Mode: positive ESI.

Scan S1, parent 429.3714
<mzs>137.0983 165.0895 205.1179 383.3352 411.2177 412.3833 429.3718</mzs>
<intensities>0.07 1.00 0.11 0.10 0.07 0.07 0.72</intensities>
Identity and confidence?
The ion is C29H49O2+. A better scan would help confirm this. Observed at 3.7 min.

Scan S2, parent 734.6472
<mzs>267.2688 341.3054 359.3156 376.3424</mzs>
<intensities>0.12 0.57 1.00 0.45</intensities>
<label>"C18H35O+" "C21H41O3+" "C21H43O4+" "C21H46NO4+"</label>
Identity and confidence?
Ion formula probably C42H88NO8+. Another ion of the same compound would help confirm this. Estimated probability 0.70. Observed at 3.7 min.

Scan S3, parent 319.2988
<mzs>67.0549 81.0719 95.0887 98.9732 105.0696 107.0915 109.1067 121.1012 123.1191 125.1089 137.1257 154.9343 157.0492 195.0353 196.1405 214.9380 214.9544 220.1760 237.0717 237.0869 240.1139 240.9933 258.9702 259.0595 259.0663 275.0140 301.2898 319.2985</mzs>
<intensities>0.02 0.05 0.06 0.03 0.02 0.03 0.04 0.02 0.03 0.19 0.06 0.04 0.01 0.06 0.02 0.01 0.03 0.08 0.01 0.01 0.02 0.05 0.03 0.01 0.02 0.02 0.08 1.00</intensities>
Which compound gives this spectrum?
Ion formula probably C22H39O+. A better scan would help confirm this. Observed at 4.0 min.

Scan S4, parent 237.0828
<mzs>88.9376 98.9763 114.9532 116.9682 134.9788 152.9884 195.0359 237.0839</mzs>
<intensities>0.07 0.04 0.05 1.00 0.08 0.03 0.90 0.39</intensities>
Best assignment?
Probably not a sample metabolite as such: calcium adduct ion, CaC8H21O3S+. Estimated probability 0.93. Observed at 4.0 min.

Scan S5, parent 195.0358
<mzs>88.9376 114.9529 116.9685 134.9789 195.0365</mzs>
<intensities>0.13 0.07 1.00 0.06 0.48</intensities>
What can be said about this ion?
Likely inorganic or metal-containing ion. Estimated probability 0.80. Observed at 4.1 min.

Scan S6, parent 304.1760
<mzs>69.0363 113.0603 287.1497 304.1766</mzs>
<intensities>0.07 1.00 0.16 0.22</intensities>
<label>"" "C6H9O2+" "C14H23O6+ (NH3 lost)" "C14H26NO6+ precursor"</label>
Annotation?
Likely C=C(C)C(=O)OCCOCCOCCOC(=O)C(=C)C (C14H22O6, [M+NH4]+). Likely class: Carboxylic acids and derivatives. Estimated probability 0.79. Observed at 4.1 min.
Possible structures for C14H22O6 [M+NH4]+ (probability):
- C=C(C)C(=O)OCCOCCOCCOC(=O)C(=C)C, p=79%
- something else, p=21%

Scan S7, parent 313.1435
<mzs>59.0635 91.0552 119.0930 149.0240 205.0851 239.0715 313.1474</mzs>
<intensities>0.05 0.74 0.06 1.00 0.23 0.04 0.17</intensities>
<label>"" "C7H7+" "" "C8H5O3+" "C12H13O3+" "C15H11O3+ (C4H10O lost)" "C19H21O4+ precursor"</label>
What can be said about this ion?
Likely Benzyl butyl phthalate, CCCCOC(=O)c1ccccc1C(=O)OCc1ccccc1 or a close isomer (C19H20O4, [M+H]+). Likely class: Benzene and substituted derivatives. Estimated probability 0.81. Observed at 4.1 min.
Possible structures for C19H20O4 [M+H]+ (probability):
- Benzyl butyl phthalate, CCCCOC(=O)c1ccccc1C(=O)OCc1ccccc1, p=46%
- something else, p=54%

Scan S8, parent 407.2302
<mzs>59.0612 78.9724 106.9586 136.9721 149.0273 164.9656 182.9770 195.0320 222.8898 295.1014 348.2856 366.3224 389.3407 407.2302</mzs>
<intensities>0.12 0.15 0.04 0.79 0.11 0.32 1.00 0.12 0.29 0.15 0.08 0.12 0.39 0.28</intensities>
<label>"" "" "" "C3H5O2S2+" "C5H9O3S+" "" "C4H7O4S2+" "" "" "C12H23O4S2+" "" "" "" "C20H39O4S2+ precursor"</label>
Which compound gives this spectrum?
C20H39O4S2+; most likely C20H38O4S2 as [M+H]+. No structure assigned. Estimated probability 0.85. Observed at 4.1 min.
Possible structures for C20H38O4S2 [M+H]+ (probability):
- CCCCC(CC)COC(=O)CSSCC(=O)OCC(CC)CCCC, p=17%
- CC(C)CCC(C)COC(=O)CSSCC(=O)OCC(C)CCC(C)C, p=4%
- CCCCCCCCCCCCCCCCOC(=O)CSSCC(=O)O (in silico), p=4%
- CCCCC(CCC)OC(=O)CSSCC(=O)OC(CCC)CCCC, p=4%
- something else, p=71%

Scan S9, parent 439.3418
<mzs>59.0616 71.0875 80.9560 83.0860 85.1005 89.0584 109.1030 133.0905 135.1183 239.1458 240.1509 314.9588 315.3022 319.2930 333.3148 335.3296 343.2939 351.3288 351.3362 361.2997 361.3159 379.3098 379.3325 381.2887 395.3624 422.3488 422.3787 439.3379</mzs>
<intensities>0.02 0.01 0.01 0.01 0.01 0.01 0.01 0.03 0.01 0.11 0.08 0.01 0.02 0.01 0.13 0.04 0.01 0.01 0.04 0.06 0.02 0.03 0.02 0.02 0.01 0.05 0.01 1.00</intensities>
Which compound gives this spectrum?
By mass alone: 85.1005 C6H13+, 83.0860 C6H11+, 59.0616 C2H7N2+. Observed at 4.1 min.

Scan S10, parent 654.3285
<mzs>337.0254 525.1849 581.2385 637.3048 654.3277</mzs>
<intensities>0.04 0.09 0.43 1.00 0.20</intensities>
<label>"" "C25H35O8P2+" "" "C33H51O8P2+ (NH3 lost)" "C33H54NO8P2+ precursor"</label>
What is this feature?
[M+NH4]+ of C33H50O8P2; best candidate, uncertain: CC(C)(C)c1ccc(OP2(=O)OCC3(CO2)COP(=O)(Oc2ccc(C(C)(C)C)cc2C(C)(C)C)OC3)c(C(C)(C)C)c1. Estimated probability 0.63. Observed at 4.1 min.
Possible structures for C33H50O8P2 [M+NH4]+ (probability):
- CC(C)(C)c1ccc(OP2(=O)OCC3(CO2)COP(=O)(Oc2ccc(C(C)(C)C)cc2C(C)(C)C)OC3)c(C(C)(C)C)c1, p=63%
- something else, p=37%

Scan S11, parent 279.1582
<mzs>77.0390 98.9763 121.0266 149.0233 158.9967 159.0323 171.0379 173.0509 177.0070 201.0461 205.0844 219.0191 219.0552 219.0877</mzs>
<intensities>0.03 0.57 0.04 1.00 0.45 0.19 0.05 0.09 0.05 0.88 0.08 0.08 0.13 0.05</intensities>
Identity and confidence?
Probably not a sample metabolite as such: calcium adduct ion, CaC10H27N2O4+. Estimated probability 0.73. Observed at 4.2 min.

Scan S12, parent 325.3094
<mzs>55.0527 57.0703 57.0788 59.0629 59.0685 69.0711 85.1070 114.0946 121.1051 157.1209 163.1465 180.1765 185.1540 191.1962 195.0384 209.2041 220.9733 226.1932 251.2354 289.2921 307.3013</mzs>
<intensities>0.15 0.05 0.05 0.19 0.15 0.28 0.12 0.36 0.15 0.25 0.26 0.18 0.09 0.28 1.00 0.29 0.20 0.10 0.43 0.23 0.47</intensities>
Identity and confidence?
Ion formula probably C21H41O2+. Observed at 4.2 min.

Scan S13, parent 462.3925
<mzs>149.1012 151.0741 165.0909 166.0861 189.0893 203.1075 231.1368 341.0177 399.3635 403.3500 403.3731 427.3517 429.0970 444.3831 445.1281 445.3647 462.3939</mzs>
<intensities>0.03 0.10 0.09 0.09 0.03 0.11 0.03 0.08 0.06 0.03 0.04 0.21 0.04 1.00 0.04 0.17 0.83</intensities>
<label>"" "" "C10H13O2+" "C9H12NO2+" "" "C13H15O2+" "" "" "C28H47O+ (CH5NO2 lost)" "" "" "" "" "C29H50NO2+ (H2O lost)" "" "" "C29H52NO3+ precursor"</label>
What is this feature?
Ion formula probably C29H52NO3+. A better scan would help confirm this. Estimated probability 0.78. Observed at 4.2 min.

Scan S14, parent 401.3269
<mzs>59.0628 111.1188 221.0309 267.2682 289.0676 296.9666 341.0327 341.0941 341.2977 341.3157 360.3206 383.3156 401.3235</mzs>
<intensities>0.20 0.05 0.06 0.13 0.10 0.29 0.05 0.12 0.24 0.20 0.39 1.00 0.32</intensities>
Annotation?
The ion is C23H45O5+. A better scan would help confirm this. Observed at 4.2 min.

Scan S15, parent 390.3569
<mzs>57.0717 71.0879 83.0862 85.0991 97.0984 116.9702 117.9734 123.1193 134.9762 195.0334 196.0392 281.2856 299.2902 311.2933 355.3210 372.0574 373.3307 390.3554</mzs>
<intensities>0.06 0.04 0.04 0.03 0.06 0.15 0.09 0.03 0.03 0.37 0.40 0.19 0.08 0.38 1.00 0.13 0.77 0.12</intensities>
<label>"" "" "C6H11+" "" "" "" "" "" "" "" "" "C19H37O+" "" "C20H39O2+ (C2H9NO2 lost)" "C22H43O3+ (H2O + NH3 lost)" "" "C22H45O4+ (NH3 lost)" "C22H48NO4+ precursor"</label>
Which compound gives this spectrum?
C22H48NO4+; most likely C22H44O4 as [M+NH4]+. No structure assigned. Likely class: Glycerolipids. Estimated probability 0.99. Observed at 4.3 min.

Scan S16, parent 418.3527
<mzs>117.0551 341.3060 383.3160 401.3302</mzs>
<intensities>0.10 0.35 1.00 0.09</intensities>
<label>"C5H9O3+" "C21H41O3+ (C2H7NO2 lost)" "C23H43O4+ (H2O + NH3 lost)" ""</label>
Best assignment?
C23H48NO5+; most likely C23H44O5 as [M+NH4]+. No structure assigned. Likely class: Glycerolipids. Estimated probability 0.99. Observed at 4.3 min.

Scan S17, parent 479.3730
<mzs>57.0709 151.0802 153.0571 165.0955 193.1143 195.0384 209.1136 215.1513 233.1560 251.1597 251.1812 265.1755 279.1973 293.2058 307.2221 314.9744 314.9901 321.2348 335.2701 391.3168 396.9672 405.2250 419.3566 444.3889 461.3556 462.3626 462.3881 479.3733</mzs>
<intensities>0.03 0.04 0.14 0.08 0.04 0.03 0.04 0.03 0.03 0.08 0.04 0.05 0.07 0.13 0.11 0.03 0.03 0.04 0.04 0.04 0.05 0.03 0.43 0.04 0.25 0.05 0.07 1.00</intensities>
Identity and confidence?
Ion formula probably C29H51O5+. A better scan would help confirm this. Observed at 4.3 min.

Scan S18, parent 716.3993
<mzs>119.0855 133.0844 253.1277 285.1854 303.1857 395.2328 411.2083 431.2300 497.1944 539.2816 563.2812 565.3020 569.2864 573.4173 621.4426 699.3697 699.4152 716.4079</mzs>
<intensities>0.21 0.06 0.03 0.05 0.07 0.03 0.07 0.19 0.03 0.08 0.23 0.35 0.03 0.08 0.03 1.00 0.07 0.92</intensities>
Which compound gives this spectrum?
By mass alone: 119.0855 C9H11+. Tentative formulas, best first: C43H56ClFN3O3+ (96% of fragment height). Observed at 4.3 min.

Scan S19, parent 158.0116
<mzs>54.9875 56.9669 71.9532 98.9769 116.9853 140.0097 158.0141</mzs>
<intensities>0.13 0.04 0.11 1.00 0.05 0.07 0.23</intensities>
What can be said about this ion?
Likely inorganic or metal-containing ion. Estimated probability 0.80. Observed at 4.3 min.

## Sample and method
Organism: Homo sapiens
This injection: clinical group: bipolar disorder (type I); material: fasted plasma; method: positive mode QTOF
Dataset: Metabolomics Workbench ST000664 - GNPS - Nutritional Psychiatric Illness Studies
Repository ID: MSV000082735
